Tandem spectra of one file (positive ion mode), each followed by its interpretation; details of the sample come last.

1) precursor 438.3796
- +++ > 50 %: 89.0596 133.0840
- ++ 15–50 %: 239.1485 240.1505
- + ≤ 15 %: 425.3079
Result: Composition C23H52NO6+; not identified further. A better scan would help confirm this. Much of the strong signal is not assigned to this ion. Elutes at 499 s.

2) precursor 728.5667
- +++ > 50 %: 276.2702 [C19H34N+]
- ++ 15–50 %: 102.0679 124.0822 146.0934 259.2436 [C19H31+] 277.2734 294.2804 [C19H36NO+] 530.4945 [C35H64NO2+] 531.4923 [C39H63+] 548.5055 [C35H66NO3+] 599.5063 [C39H67O4+] 603.5371 [C39H71O4+]
- + ≤ 15 %: 153.1013 168.1058
Result: Probably HexCer 35:2;O3, C41H77NO9, as [M+H]+. Elutes at 613 s.

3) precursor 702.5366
- +++ > 50 %: 133.0862 [C6H13O3+]
- ++ 15–50 %: 89.0598 [C4H9O2+] 177.1122 [C8H17O4+] 183.2088 685.5087 [C35H73O12+ (loss of NH3)] 702.5396 [C35H76NO12+ precursor]
- + ≤ 15 %: 113.1306 134.0883 175.0939 221.1347 271.2636 [C17H35O2+] 315.2860 363.0885 503.3073 [C22H47O12+]
Result: Tentatively CCCCCCCCCCCCCOCCOCCOCCOCCOCCOCCOCCOCCOCCOCCOCCO or a related isomer (C35H72O12, [M+NH4]+). Elutes at 493 s.
Candidates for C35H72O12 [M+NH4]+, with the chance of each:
CCCCCCCCCCCCCOCCOCCOCCOCCOCCOCCOCCOCCOCCOCCOCCO (0.41)
CC(C)CCCCCCCCCCOCCOCCOCCOCCOCCOCCOCCOCCOCCOCCOCCO (0.07)
other (0.52)

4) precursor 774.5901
- +++ > 50 %: 89.0594 [C4H9O2+] 133.0861 [C6H13O3+] 177.1124 [C8H17O4+]
- ++ 15–50 %: 141.1660 184.0697 211.2421 [C15H31+] 221.1415 [C13H19NO2+•] 547.3264 757.5852 774.5891 [C39H84NO13+ precursor]
Result: Likely formula C39H80O13 ([M+NH4]+, ion C39H84NO13+). Elutes at 532 s.
Candidates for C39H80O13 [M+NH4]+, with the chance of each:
CCCCCCCCCCCCCCCOCCOCCOCCOCCOCCOCCOCCOCCOCCOCCOCCOCCO (0.45)
other (0.55)

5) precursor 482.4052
- +++ > 50 %: 89.0592 133.0858 283.1750 [C12H27O7+]
- ++ 15–50 %: 177.1115 465.3830
- + ≤ 15 %: 71.0869 134.0904 195.1212 239.1435 284.1767
Result: Likely formula C25H52O7 ([M+NH4]+, ion C25H56NO7+). Elutes at 495 s.
Candidates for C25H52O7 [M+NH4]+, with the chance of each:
CCCCCCCCCCCCCOCCOCCOCCOCCOCCOCCO (0.27)
CCCCCCCCCCCC(C)OCCOCCOCCOCCOCCOCCO (in silico) (0.08)
other (0.65)

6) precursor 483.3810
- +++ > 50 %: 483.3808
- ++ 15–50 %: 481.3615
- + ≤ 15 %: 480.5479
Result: Ion formula probably C30H52NaO3+. A better scan would help confirm this. Elutes at 561 s.

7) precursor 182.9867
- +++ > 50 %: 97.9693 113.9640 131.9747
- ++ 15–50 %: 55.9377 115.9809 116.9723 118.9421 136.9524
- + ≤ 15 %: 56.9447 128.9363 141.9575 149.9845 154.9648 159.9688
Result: Likely inorganic or metal-containing ion. Elutes at 804 s.

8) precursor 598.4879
- +++ > 50 %: 133.0865 177.1129
- ++ 15–50 %: 89.0600 221.1395 371.2270 [C16H35O9+] 581.4653 [C31H65O9+ (loss of NH3)]
- + ≤ 15 %: 99.1163 [C7H15+] 117.0919 [C6H13O2+] 155.1796 [C11H23+] 211.2458 239.1487 [C10H23O6+] 283.1722 327.2058 598.4879 [C31H68NO9+ precursor]
Result: Tentatively CCCCCCCCCCCCCCCOCCOCCOCCOCCOCCOCCOCCOCCO or a related isomer (C31H64O9, [M+NH4]+). Class: Organooxygen compounds. Elutes at 535 s.
Candidates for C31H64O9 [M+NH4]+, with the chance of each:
CCCCCCCCCCCCCCCOCCOCCOCCOCCOCCOCCOCCOCCO (0.41)
other (0.59)

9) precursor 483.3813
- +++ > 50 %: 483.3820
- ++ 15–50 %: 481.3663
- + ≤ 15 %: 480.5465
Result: Ion formula probably C30H52NaO3+. A better scan would help confirm this. Elutes at 574 s.

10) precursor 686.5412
- +++ > 50 %: 133.0862 [C6H13O3+] 177.1116 [C8H17O4+]
- ++ 15–50 %: 89.0610 211.2430 [C15H31+] 221.1381 [C10H21O5+] 459.2777 669.5148 [C35H73O11+ (loss of NH3)] 686.5496 [C35H76NO11+ precursor]
- + ≤ 15 %: 85.1025 117.0926 134.0872 309.1922 [C14H29O7+] 327.1977 [C21H27O3+] 371.2407
Result: Likely formula C35H72O11 ([M+NH4]+, ion C35H76NO11+). Elutes at 535 s.
Candidates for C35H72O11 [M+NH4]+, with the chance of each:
CCCCCCCCCCCCCCCOCCOCCOCCOCCOCCOCCOCCOCCOCCOCCO (0.45)
other (0.55)

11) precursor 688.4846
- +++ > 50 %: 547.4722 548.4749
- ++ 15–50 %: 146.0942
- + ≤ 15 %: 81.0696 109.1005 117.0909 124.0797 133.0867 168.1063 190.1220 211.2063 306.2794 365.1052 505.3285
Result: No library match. No confident formula. Low-mass fragments fit 133.0867 C6H13O3+, 109.1005 C8H13+, 81.0696 C6H9+. Elutes at 625 s.

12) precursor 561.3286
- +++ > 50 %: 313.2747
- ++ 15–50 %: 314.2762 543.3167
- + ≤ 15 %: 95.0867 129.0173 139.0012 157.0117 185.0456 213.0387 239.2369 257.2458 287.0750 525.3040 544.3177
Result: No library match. Ranked ion formulas (unconfirmed): C29H45N4O7+ 0.21. Neutral losses: H2O to 543.3167. Elutes at 459 s.

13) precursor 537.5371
- +++ > 50 %: 282.2799 [C18H36NO+]
- ++ 15–50 %: 281.2943 [C18H37N2+] 283.2831 299.3064 [C18H39N2O+]
- + ≤ 15 %: 300.3110 535.3238 537.5410 [C34H69N2O2+ precursor]
Result: Tentatively N-[2-(hexadecanoylamino)ethyl]hexadecanamide, CCCCCCCCCCCCCCCC(=O)NCCNC(=O)CCCCCCCCCCCCCCC or a related isomer (C34H68N2O2, [M+H]+). Class: Fatty Acyls. Elutes at 717 s.
Candidates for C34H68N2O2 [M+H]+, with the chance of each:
N-[2-(hexadecanoylamino)ethyl]hexadecanamide, CCCCCCCCCCCCCCCC(=O)NCCNC(=O)CCCCCCCCCCCCCCC (0.68)
other (0.32)

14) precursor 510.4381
- +++ > 50 %: 133.0861
- ++ 15–50 %: 89.0593 177.1092 283.1747 [C12H27O7+]
- + ≤ 15 %: 195.1233 [C8H19O5+]
Result: Likely formula C27H56O7 ([M+NH4]+, ion C27H60NO7+). Class: Organooxygen compounds. A better scan would help confirm this. Elutes at 540 s.
Candidates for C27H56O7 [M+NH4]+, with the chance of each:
CCCCCCCCCCCCCCCOCCOCCOCCOCCOCCOCCO (0.45)
other (0.55)

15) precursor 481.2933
- +++ > 50 %: 481.2928 [C28H42NaO5+ precursor]
- ++ 15–50 %: 355.2243 [C21H32NaO3+]
- + ≤ 15 %: 356.2296 357.2315 373.2309 479.3457
Result: Likely formula C28H42O5 ([M+Na]+, ion C28H42NaO5+). Elutes at 510 s.
Candidates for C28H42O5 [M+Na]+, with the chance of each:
Chaxine B, CC(C)C(C)C=CC(C)C1CCC2C(=CC(=O)OC3(C)CCC(O)CC3=O)C(=O)CCC21C (0.30)
CC(C)C(C)C=CC(C)C1CCC2C(=CC(=O)OC3CCC(C)(O)C(=O)C3)C(=O)CCC21C (0.03)
other (0.67)

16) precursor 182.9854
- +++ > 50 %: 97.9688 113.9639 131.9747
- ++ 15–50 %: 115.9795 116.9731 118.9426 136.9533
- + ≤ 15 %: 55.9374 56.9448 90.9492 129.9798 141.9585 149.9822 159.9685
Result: Likely inorganic or metal-containing ion. Elutes at 811 s.

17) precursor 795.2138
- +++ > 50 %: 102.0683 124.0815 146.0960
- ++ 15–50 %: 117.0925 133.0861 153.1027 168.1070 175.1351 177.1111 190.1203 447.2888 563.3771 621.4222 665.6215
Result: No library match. No confident formula. Low-mass fragments fit 146.0960 C10H12N+. Elutes at 633 s.

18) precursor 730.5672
- +++ > 50 %: 89.0602 [C4H9O2+] 133.0867 [C6H13O3+] 177.1123 [C8H17O4+]
- ++ 15–50 %: 503.3042 [C22H47O12+] 713.5452 [C37H77O12+ (loss of NH3)] 730.5672 [C37H80NO12+ precursor]
- + ≤ 15 %: 117.0923 134.0921 211.2415 [C15H31+] 221.1379 [C10H21O5+] 299.2944 [C19H39O2+] 309.1909 [C14H29O7+] 343.3199 [C21H43O3+] 714.5455
Result: Tentatively CCCCCCCCCCCCCCCOCCOCCOCCOCCOCCOCCOCCOCCOCCOCCOCCO or a related isomer (C37H76O12, [M+NH4]+). Class: Organooxygen compounds. Elutes at 531 s.
Candidates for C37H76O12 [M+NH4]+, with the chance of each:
CCCCCCCCCCCCCCCOCCOCCOCCOCCOCCOCCOCCOCCOCCOCCOCCO (0.41)
other (0.59)

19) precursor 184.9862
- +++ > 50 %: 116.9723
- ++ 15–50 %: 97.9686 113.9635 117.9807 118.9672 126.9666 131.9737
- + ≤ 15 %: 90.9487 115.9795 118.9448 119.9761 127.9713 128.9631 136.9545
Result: Likely inorganic or metal-containing ion. Elutes at 796 s.

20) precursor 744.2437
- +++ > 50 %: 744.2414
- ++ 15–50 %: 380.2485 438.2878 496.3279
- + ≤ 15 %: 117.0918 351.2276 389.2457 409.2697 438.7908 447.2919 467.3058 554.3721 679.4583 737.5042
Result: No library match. No confident formula. Low-mass fragments fit 117.0918 C6H13O2+. Elutes at 702 s.

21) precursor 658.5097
- +++ > 50 %: 89.0604 [C4H9O2+] 133.0856 [C6H13O3+]
- ++ 15–50 %: 177.1131 [C8H17O4+] 183.2106 [C13H27+] 641.4828 [C33H69O11+ (loss of NH3)] 658.5114 [C33H72NO11+ precursor]
- + ≤ 15 %: 85.1023 [C6H13+] 127.1481 [C9H19+] 134.0906 221.1399 [C10H21O5+] 271.2638 [C17H35O2+] 315.2885 [C19H39O3+] 459.2773 642.4857
Result: Tentatively C13-Alcohol-10-ethoxylate, CCCCCCCCCCCCCOCCOCCOCCOCCOCCOCCOCCOCCOCCOCCO or a related isomer (C33H68O11, [M+NH4]+). Elutes at 492 s.
Candidates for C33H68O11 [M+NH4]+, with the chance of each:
C13-Alcohol-10-ethoxylate, CCCCCCCCCCCCCOCCOCCOCCOCCOCCOCCOCCOCCOCCOCCO (0.40)
CC(C)CCCCCCCCCCOCCOCCOCCOCCOCCOCCOCCOCCOCCOCCO (0.07)
other (0.53)

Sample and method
Source given for the study: food metagenome
Mass spectrometer: maXis
Preparation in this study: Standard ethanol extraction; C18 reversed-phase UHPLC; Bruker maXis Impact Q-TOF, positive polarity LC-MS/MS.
Extract: ethanol
Treatment: cooked
Material: mushroom
Method: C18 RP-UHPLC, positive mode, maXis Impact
Data set: GFOP - Food - Plate12 fruit vegetable
Keywords: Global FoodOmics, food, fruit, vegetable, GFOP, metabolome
